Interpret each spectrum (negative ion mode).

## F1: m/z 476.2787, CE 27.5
78.9590 100 O3P-
96.9696 10 H2O4P-
152.9960 28 C3H6O5P-
171.0065 46 C3H8O6P-
402.2413 3
476.2786 96 C23H43NO7P- (precursor)
Annotation: [M-H]- of C23H44NO7P; probably GP-NAE 18:2, CCCCCC=CCC=CCCCCCCCC(=O)NCCOP(=O)(O)OCC(O)CO or a near isomer. Estimated probability 0.78.
Ranked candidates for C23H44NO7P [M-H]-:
  0.78 GP-NAE 18:2, CCCCCC=CCC=CCCCCCCCC(=O)NCCOP(=O)(O)OCC(O)CO
  0.22 something else

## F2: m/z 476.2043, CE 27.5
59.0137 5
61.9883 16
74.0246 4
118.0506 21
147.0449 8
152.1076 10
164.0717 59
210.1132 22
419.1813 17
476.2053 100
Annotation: Small ions: 74.0246 C2H4NO2-, 59.0137 C2H3O2-. No formula scored well. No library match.

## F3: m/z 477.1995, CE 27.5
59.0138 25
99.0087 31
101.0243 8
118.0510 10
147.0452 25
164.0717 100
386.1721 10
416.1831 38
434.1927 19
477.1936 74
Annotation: Small ions: 118.0510 C4H8NO3-, 101.0243 C4H5O3-, 99.0087 C4H3O3-, 59.0138 C2H3O2-. Formula candidates: C22H29N4O8- 0.13. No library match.

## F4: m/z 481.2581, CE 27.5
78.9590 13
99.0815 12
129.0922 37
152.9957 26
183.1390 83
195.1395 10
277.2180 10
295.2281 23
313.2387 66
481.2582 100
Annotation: Formula candidates: C22H42O9P- 0.53. The first would be C22H43O9P as [M-H]-. Under C22H42O9P-: fragment formulas: 313.2387 C18H33O4-, 295.2281 C18H31O3-, 277.2180 C18H29O2-, 195.1395 C12H19O2-, 183.1390 C11H19O2-, 152.9957 C3H6O5P-, 129.0922 C7H13O2-, 99.0815 C6H11O-, 78.9590 O3P-. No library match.

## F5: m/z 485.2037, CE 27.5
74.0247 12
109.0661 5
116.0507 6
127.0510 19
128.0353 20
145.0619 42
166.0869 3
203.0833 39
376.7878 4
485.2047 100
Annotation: Small ions: 145.0619 C5H9N2O3-, 128.0353 C5H6NO3-, 127.0510 C5H7N2O2-, 116.0507 C8H6N-, 109.0661 C7H9O-, 74.0247 C2H4NO2-. Possible markers: 74.0247 (glycinate). Formula candidates: C24H29N4O7- 0.29. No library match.

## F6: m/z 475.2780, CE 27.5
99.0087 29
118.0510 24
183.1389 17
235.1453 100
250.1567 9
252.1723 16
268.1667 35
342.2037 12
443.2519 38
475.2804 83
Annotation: Neutral losses: CH4O to 443.2519. Small ions: 118.0510 C4H8NO3-, 99.0087 C4H3O3-. Formula candidates: C21H39N4O8- 0.14. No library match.

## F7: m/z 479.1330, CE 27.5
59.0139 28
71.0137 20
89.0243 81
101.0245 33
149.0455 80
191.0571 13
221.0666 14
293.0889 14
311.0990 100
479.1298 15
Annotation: Formula candidates: C19H28O12P- 0.54. Under C19H28O12P-: assigned ions: 293.0889 C11H17O9-, 221.0666 C8H13O7-, 191.0571 C7H11O6-, 149.0455 C5H9O5-, 101.0245 C4H5O3-, 89.0243 C3H5O3-, 71.0137 C3H3O2-, 59.0139 C2H3O2-. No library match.

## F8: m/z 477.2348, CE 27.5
59.0138 60 C2H3O2-
71.0139 17 C3H3O2-
73.0296 13 C3H5O2-
89.0247 7 C3H5O3-
101.0242 13 C4H5O3-
113.0249 8 C5H5O3-
137.0248 9 C7H5O3-
164.0726 8
273.1729 8
477.2376 100 C22H37O11- (precursor)
Annotation: Ion formula probably C22H37O11-. Estimated probability 0.83.
Ranked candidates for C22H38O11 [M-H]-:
  0.14 CC(C)=CCCC(C)=CCOC1OC(CO)C(OC2OC(CO)C(O)C(O)C2O)C(O)C1O
  0.04 C=CC(C)(CCC=C(C)C)OC1OC(CO)C(OC2OC(CO)C(O)C(O)C2O)C(O)C1O
  0.03 COC1CC(C2OC3CC(O)CC(O)C3CC2OC2OC(CO)C(O)C(O)C2O)CCC1O
  0.79 something else

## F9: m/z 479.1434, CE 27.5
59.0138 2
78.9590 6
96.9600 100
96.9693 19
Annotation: Formula candidates: C20H33O7P2S- 0.09. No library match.

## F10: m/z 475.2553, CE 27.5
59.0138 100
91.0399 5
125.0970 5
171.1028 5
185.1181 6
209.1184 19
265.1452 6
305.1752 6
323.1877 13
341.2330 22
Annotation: Formula candidates: C23H39O10- 0.90. Under C23H39O10-: peaks explained: 341.2330 C19H33O5-, 323.1877 C18H27O5-, 265.1452 C15H21O4-, 209.1184 C12H17O3-, 185.1181 C10H17O3-, 171.1028 C9H15O3-, 125.0970 C8H13O-, 91.0399 C3H7O3-, 59.0138 C2H3O2-. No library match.

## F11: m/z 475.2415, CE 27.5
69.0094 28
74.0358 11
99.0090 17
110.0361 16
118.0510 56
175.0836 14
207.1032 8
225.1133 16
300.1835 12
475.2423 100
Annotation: Small ions: 118.0510 C4H8NO3-, 110.0361 C4H4N3O-, 99.0090 C4H3O3-, 69.0094 C2HN2O-. Formula candidates: C20H35N4O9- 0.09. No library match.

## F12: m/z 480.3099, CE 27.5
78.9589 9 O3P-
152.9960 2
168.0432 3
224.0692 7 C7H15NO5P-
255.2332 100 C16H31O2-
480.3102 47 C23H47NO7P- (precursor)
Annotation: Likely formula C23H48NO7P ([M-H]-, ion C23H47NO7P-). Estimated probability 0.99.
Ranked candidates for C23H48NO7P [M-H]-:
  0.30 CCCCCCCCCCCCCCCC(=O)OCC(O)COP(=O)(O)OCCN(C)C
  0.70 something else

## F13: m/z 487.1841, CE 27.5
59.0138 38 C2H3O2-
113.0357 11 C4H5N2O2-
114.0197 11 C4H4NO3-
131.0462 28 C4H7N2O3-
132.0458 16 C8H6NO-
157.0768 15 C10H9N2-
175.0879 16 C10H11N2O-
219.0778 20 C11H11N2O3-
427.1990 12
487.1837 100 C23H27N4O8- (precursor)
Annotation: Ion formula probably C23H27N4O8-. Estimated probability 0.53.

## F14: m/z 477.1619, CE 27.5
57.0345 99 C3H5O-
59.0138 79 C2H3O2-
71.0137 4 C3H3O2-
74.0246 3
89.0247 4 C3H5O3-
99.0451 100 C5H7O2-
101.0245 28 C4H5O3-
125.0245 31 C6H5O3-
129.0669 4
143.0343 4
Annotation: Likely formula C20H30O13 ([M-H]-, ion C20H29O13-). Estimated probability 0.74.

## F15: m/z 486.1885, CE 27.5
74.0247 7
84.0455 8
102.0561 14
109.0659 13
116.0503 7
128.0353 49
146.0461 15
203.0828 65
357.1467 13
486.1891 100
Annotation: Neutral losses: C5H7NO3 to 357.1467. Small ions: 146.0461 C5H8NO4-, 128.0353 C5H6NO3-, 116.0503 C8H6N-, 109.0659 C7H9O-, 102.0561 C4H8NO2-, 84.0455 C4H6NO-, 74.0247 C2H4NO2-. Formula candidates: C24H28N3O8- 0.43. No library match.

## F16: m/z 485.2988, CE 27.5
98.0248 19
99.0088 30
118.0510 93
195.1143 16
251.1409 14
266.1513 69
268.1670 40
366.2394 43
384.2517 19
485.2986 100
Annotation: Small ions: 118.0510 C4H8NO3-, 99.0088 C4H3O3-, 98.0248 C4H4NO2-. Formula candidates: C23H41N4O7- 0.09. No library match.

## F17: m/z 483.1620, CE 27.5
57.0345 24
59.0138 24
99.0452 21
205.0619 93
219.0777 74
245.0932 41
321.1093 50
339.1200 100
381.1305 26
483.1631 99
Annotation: Neutral losses: C6H10O5 to 321.1093. Formula candidates: C21H27N2O11- 0.82. The first would be C21H28N2O11 as [M-H]-. Under C21H27N2O11-: main product ions: 381.1305 C17H21N2O8-, 339.1200 C15H19N2O7-, 321.1093 C15H17N2O6-, 245.0932 C13H13N2O3-, 219.0777 C11H11N2O3-, 205.0619 C10H9N2O3-, 99.0452 C5H7O2-, 59.0138 C2H3O2-, 57.0345 C3H5O-. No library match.

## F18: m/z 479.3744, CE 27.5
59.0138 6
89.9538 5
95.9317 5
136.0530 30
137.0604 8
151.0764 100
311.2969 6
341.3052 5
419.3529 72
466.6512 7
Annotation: Neutral losses: C2H4O2 to 419.3529. Formula candidates: C29H51O5- 0.87. Under C29H51O5-: fragment formulas: 419.3529 C27H47O3-, 311.2969 C20H39O2-, 151.0764 C9H11O2-, 137.0604 C8H9O2-, 59.0138 C2H3O2-. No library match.

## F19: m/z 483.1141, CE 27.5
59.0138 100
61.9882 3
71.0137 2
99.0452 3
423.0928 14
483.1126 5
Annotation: Neutral losses: C2H4O2 to 423.0928. Small ions: 59.0138 C2H3O2-. No formula scored well. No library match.

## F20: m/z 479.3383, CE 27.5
59.0138 100 C2H3O2-
311.2961 27 C20H39O2-
Annotation: Ion formula probably C28H47O6-. Estimated probability 0.83.

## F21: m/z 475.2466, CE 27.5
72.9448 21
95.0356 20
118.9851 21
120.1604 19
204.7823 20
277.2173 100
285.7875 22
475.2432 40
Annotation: Formula candidates: C23H40O8P- 0.25. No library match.

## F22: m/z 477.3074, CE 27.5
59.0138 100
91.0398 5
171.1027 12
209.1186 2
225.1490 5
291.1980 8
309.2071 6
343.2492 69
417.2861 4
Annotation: Small ions: 171.1027 C9H15O3-, 59.0138 C2H3O2-. No formula scored well. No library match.

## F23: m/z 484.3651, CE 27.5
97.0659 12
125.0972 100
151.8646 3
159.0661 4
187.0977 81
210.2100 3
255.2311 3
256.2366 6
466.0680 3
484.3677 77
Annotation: Formula candidates: C27H50NO6- 0.55. Under C27H50NO6-: fragment formulas: 187.0977 C9H15O4-, 125.0972 C8H13O-, 97.0659 C6H9O-. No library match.

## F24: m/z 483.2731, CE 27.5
78.9590 4
152.9959 24 C3H6O5P-
255.2330 100 C16H31O2-
483.2731 56 C22H44O9P- (precursor)
Annotation: Tentatively the lipid LPG 16:0 (C22H45O9P, [M-H]-). Estimated probability 0.65.

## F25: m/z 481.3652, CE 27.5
59.0139 100 C2H3O2-
375.3386 6 C24H43N2O-
403.3351 3
421.3442 40 C25H45N2O3-
Annotation: Ion formula probably C27H49N2O5-. Estimated probability 0.83.

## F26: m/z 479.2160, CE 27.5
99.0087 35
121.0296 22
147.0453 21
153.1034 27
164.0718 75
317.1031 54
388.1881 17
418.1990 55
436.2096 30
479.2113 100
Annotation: Small ions: 153.1034 C8H13N2O-, 99.0087 C4H3O3-. No formula scored well. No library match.

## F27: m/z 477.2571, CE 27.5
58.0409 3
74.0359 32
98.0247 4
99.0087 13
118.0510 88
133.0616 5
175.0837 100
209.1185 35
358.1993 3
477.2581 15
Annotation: Small ions: 118.0510 C4H8NO3-, 99.0087 C4H3O3-. Formula candidates: C20H37N4O9- 0.29. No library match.

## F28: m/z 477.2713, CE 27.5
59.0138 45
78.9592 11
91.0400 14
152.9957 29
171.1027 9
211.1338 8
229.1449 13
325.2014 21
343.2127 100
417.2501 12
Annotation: Neutral losses: C2H4O2 to 417.2501. Small ions: 171.1027 C9H15O3-, 91.0400 C3H7O3-, 59.0138 C2H3O2-. No formula scored well. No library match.

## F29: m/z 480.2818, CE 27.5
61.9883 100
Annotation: Formula candidates: C22H42NO10- 0.71. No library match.

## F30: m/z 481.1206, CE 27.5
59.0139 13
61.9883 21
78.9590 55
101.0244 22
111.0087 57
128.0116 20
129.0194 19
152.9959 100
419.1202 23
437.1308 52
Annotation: Neutral losses: CO2 to 437.1308. Small ions: 129.0194 C5H5O4-, 111.0087 C5H3O3-, 101.0244 C4H5O3-, 59.0139 C2H3O2-. Formula candidates: C29H22O5P- 0.18. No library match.

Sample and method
Species named by the depositors: Astragalus membranaceus
Instrument: Q Exactive
Project: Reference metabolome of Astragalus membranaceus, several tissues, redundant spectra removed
